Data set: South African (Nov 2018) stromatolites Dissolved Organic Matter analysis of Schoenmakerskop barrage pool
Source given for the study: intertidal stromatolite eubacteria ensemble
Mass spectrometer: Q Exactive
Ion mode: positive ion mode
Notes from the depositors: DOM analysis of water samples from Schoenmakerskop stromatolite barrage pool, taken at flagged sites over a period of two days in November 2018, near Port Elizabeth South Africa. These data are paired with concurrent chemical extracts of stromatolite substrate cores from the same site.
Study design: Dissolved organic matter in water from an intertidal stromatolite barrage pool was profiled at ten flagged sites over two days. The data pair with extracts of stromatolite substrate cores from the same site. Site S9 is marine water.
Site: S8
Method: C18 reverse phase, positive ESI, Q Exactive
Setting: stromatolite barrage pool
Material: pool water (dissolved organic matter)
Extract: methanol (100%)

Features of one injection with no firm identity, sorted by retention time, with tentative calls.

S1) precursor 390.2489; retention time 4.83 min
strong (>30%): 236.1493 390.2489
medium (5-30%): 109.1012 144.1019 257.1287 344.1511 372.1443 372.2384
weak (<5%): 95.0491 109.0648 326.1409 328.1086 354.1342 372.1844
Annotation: Ion formula probably C19H36NO7+. (p = 0.59).
Peak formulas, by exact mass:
95.0491: C6H7O+
109.0648: C7H9O+
109.1012: C8H13+
144.1019: C7H14NO2+
236.1493: C10H22NO5+
372.2384: C19H34NO6+
390.2489: C19H36NO7+ (precursor)

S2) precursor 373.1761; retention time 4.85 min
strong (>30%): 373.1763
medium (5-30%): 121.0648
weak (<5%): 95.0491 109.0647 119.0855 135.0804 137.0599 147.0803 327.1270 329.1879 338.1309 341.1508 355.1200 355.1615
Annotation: Likely formula C20H24N2O5 ([M+H]+, ion C20H25N2O5+). A better scan would help confirm this. (p = 0.82).
Peak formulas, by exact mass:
95.0491: C6H7O+
109.0647: C7H9O+
119.0855: C9H11+
121.0648: C8H9O+
135.0804: C9H11O+
137.0599: C8H9O2+
147.0803: C10H11O+
373.1763: C20H25N2O5+ (precursor)

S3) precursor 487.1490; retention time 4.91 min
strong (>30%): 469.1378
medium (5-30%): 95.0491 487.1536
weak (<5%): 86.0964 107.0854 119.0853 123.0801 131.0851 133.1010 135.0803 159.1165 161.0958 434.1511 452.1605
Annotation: Mass differences fit H2O to 469.1378. Small ions: 95.0491 C6H7O+. Tentative formulas, best first: C27H23N2O7+ 0.38; C19H27N4O9S+ 0.11. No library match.

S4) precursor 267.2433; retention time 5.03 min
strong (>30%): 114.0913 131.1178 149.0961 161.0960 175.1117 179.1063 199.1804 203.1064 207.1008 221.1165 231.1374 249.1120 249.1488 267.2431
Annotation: The ion is C16H31N2O+. A better scan would help confirm this.

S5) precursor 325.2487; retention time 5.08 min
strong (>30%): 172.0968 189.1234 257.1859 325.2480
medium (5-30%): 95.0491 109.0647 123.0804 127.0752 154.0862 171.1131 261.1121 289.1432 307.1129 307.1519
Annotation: Likely formula C18H32N2O3 ([M+H]+, ion C18H33N2O3+). (p = 0.81).
Peak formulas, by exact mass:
95.0491: C6H7O+
109.0647: C7H9O+
123.0804: C8H11O+
127.0752: C7H11O2+
154.0862: C8H12NO2+
171.1131: C8H15N2O2+
172.0968: C8H14NO3+
189.1234: C8H17N2O3+
257.1859: C13H25N2O3+
325.2480: C18H33N2O3+ (precursor)

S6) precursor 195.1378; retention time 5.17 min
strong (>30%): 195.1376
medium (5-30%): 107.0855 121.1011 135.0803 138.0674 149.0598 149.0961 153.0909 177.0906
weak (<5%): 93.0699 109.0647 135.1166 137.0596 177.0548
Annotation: The ion is C12H19O2+. (p = 1.00).
Peak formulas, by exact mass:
93.0699: C7H9+
107.0855: C8H11+
109.0647: C7H9O+
135.0803: C9H11O+
135.1166: C10H15+
137.0596: C8H9O2+
138.0674: C8H10O2+•
149.0961: C10H13O+
153.0909: C9H13O2+
195.1376: C12H19O2+ (precursor)

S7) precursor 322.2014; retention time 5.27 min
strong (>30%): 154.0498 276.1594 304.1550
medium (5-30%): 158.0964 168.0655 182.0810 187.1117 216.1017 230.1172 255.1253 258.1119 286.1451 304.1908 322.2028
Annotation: Ion formula probably C18H28NO4+. Another ion of the same compound would help confirm this. (p = 0.79).
Peak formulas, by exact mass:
154.0498: C7H8NO3+
158.0964: C11H12N+
168.0655: C8H10NO3+
182.0810: C9H12NO3+
187.1117: C13H15O+
276.1594: C16H22NO3+
304.1908: C18H26NO3+
322.2028: C18H28NO4+ (precursor)

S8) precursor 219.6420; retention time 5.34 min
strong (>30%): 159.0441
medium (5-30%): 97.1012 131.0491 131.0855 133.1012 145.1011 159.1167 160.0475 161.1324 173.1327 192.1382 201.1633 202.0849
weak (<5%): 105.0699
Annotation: Formula: undetermined. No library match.

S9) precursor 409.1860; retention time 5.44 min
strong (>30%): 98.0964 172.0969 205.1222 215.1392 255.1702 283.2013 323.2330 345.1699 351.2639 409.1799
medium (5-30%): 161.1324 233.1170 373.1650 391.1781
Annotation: Ion formula probably C21H29O8+.

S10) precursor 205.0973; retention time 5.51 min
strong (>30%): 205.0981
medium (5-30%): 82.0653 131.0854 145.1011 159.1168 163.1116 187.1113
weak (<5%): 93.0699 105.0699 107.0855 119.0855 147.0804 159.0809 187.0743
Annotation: Likely formula C11H12N2O2 ([M+H]+, ion C11H13N2O2+). (p = 0.73).
Peak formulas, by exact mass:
82.0653: C5H8N+
93.0699: C7H9+
105.0699: C8H9+
107.0855: C8H11+
119.0855: C9H11+
131.0854: C10H11+
147.0804: C10H11O+
205.0981: C11H13N2O2+ (precursor)

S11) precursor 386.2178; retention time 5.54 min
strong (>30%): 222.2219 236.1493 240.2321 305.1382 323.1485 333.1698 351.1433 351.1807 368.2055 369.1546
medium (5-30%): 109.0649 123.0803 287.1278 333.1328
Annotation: Mass differences fit H2O + NH3 to 351.1807. Small ions: 123.0803 C8H11O+, 109.0649 C7H9O+. Formula: undetermined. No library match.

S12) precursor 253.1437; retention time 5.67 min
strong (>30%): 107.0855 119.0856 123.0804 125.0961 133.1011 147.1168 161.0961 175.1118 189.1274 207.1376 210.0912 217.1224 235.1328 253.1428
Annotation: Likely formula C14H20O4 ([M+H]+, ion C14H21O4+). (p = 0.80).
Peak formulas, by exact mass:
107.0855: C8H11+
119.0856: C9H11+
123.0804: C8H11O+
125.0961: C8H13O+
147.1168: C11H15+
161.0961: C11H13O+
175.1118: C12H15O+
189.1274: C13H17O+
207.1376: C13H19O2+
217.1224: C14H17O2+
235.1328: C14H19O3+
253.1428: C14H21O4+ (precursor)

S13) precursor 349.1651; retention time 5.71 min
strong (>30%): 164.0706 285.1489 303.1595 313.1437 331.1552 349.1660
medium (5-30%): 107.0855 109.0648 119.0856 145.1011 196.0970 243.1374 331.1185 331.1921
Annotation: Likely formula C19H24O6 ([M+H]+, ion C19H25O6+). (p = 0.84).
Peak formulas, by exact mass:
107.0855: C8H11+
109.0648: C7H9O+
119.0856: C9H11+
145.1011: C11H13+
243.1374: C16H19O2+
285.1489: C18H21O3+
303.1595: C18H23O4+
313.1437: C19H21O4+
349.1660: C19H25O6+ (precursor)

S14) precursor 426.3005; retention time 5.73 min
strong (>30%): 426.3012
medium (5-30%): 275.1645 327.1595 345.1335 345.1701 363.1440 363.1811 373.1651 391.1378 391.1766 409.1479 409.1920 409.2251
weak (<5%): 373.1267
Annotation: Ion formula probably C27H40NO3+. Another ion of the same compound would help confirm this.

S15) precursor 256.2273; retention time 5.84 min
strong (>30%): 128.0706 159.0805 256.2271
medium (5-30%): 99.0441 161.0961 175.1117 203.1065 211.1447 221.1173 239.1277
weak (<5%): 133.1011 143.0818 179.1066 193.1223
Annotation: Ion formula probably C15H30NO2+.

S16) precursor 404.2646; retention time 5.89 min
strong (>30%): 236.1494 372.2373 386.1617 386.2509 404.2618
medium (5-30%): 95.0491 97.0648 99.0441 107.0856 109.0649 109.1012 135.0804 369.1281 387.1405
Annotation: Ion formula probably C20H38NO7+. (p = 0.77).
Peak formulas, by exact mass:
95.0491: C6H7O+
97.0648: C6H9O+
99.0441: C5H7O2+
107.0856: C8H11+
109.0649: C7H9O+
109.1012: C8H13+
135.0804: C9H11O+
236.1494: C10H22NO5+
372.2373: C19H34NO6+
404.2618: C20H38NO7+ (precursor)

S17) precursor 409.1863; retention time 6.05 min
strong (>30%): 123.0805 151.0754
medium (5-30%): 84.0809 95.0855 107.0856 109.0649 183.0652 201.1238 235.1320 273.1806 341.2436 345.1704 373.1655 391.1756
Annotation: Mass differences fit H2O to 391.1756, 2 H2O to 373.1655, CH2O2 + H2O to 345.1704. Small ions: 151.0754 C9H11O2+, 123.0805 C8H11O+, 109.0649 C7H9O+, 107.0856 C8H11+, 95.0855 C7H11+, 84.0809 C5H10N+. Tentative formulas, best first: C22H25N4O4+ 0.11. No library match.

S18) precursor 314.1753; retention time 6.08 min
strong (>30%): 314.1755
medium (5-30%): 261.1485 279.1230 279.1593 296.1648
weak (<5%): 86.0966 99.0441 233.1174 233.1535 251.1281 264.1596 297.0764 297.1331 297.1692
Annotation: Ion formula probably C19H24NO3+. A better scan would help confirm this. (p = 0.80).
Peak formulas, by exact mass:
86.0966: C5H12N+
99.0441: C5H7O2+
233.1174: C14H17O3+
233.1535: C15H21O2+
261.1485: C16H21O3+
264.1596: C15H22NO3+
296.1648: C19H22NO2+
314.1755: C19H24NO3+ (precursor)

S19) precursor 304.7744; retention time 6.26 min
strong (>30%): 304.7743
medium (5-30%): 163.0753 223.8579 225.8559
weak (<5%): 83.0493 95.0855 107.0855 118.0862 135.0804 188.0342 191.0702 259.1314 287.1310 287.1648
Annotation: Small ions: 95.0855 C7H11+, 83.0493 C5H7O+. Formula: undetermined. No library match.

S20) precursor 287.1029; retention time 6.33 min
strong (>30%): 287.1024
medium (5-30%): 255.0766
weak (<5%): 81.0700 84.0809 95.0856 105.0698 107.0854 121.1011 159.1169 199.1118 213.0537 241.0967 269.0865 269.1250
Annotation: Likely formula C15H14N2O4 ([M+H]+, ion C15H15N2O4+). A better scan would help confirm this. (p = 0.76).
Peak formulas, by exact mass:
81.0700: C6H9+
84.0809: C5H10N+
95.0856: C7H11+
105.0698: C8H9+
107.0854: C8H11+
159.1169: C12H15+
199.1118: C14H15O+
213.0537: C13H9O3+
241.0967: C14H13N2O2+
255.0766: C14H11N2O3+
287.1024: C15H15N2O4+ (precursor)

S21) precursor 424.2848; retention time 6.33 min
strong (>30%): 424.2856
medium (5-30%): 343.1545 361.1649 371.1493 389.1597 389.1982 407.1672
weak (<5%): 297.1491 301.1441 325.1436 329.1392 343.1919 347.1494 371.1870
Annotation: Formula: undetermined. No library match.

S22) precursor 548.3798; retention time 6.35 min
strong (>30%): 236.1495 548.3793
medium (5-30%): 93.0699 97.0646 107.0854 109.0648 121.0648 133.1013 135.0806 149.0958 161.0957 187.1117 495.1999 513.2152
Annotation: Ion formula probably C28H54NO9+. (p = 0.60).
Peak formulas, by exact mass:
93.0699: C7H9+
97.0646: C6H9O+
107.0854: C8H11+
109.0648: C7H9O+
121.0648: C8H9O+
135.0806: C9H11O+
149.0958: C10H13O+
161.0957: C11H13O+
187.1117: C13H15O+
236.1495: C10H22NO5+
548.3793: C28H54NO9+ (precursor)

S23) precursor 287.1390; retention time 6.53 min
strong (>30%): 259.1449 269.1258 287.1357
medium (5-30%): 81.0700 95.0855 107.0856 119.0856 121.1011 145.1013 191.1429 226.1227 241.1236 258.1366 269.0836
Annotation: Ion formula probably C16H19N2O3+. This spectrum alone may not be enough to confirm it. (p = 0.53).
Peak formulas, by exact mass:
81.0700: C6H9+
95.0855: C7H11+
107.0856: C8H11+
119.0856: C9H11+
145.1013: C11H13+
191.1429: C13H19O+
226.1227: C15H16NO+
258.1366: C15H18N2O2+•
259.1449: C15H19N2O2+
287.1357: C16H19N2O3+ (precursor)

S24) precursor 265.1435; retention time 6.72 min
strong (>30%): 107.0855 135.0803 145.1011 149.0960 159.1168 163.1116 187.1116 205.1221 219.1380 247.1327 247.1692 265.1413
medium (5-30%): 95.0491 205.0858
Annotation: Mass differences fit H2O to 247.1327, CH2O2 to 219.1380, C2H4O2 to 205.1221. Small ions: 163.1116 C11H15O+, 159.1168 C12H15+, 149.0960 C10H13O+, 145.1011 C11H13+, 135.0803 C9H11O+, 107.0855 C8H11+, 95.0491 C6H7O+. Formula: undetermined. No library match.

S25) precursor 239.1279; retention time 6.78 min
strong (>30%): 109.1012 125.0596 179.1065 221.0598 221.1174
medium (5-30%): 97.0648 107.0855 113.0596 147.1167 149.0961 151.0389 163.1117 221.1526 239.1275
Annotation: Likely formula C13H18O4 ([M+H]+, ion C13H19O4+). (p = 0.81).
Peak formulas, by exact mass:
97.0648: C6H9O+
107.0855: C8H11+
109.1012: C8H13+
113.0596: C6H9O2+
125.0596: C7H9O2+
147.1167: C11H15+
149.0961: C10H13O+
151.0389: C8H7O3+
163.1117: C11H15O+
179.1065: C11H15O2+
221.1174: C13H17O3+
239.1275: C13H19O4+ (precursor)

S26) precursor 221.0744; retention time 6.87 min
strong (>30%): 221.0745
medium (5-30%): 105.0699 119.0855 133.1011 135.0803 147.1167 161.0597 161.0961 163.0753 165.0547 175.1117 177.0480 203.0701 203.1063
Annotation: Small ions: 135.0803 C9H11O+, 119.0855 C9H11+, 105.0699 C8H9+. Formula: undetermined. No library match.

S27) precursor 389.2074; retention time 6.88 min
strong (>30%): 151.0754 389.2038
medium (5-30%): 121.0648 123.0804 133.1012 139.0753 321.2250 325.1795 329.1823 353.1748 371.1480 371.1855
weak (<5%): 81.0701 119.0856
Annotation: Small ions: 151.0754 C9H11O2+, 123.0804 C8H11O+, 121.0648 C8H9O+. Tentative formulas, best first: C21H29N2O5+ 0.34. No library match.

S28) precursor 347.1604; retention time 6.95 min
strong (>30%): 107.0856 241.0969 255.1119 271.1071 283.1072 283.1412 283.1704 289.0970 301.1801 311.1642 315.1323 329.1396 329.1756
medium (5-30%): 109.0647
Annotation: Small ions: 109.0647 C7H9O+, 107.0856 C8H11+. Formula: undetermined. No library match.

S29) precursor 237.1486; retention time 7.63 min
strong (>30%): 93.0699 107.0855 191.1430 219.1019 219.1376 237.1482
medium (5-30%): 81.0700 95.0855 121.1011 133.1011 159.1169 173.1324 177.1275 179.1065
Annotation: Likely formula C14H20O3 ([M+H]+, ion C14H21O3+). A better scan would help confirm this. (p = 0.78).
Peak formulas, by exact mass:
81.0700: C6H9+
93.0699: C7H9+
95.0855: C7H11+
107.0855: C8H11+
159.1169: C12H15+
173.1324: C13H17+
177.1275: C12H17O+
179.1065: C11H15O2+
191.1430: C13H19O+
219.1376: C14H19O2+
237.1482: C14H21O3+ (precursor)
Possible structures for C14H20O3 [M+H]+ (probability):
CC(=O)C=C(C)C12OOC(C=C1C)CC2(C)C, p=0.18
CC(=O)C=C(C)C12OC1(C)C1OC1CC2(C)C, p=0.05
none of these, p=0.77
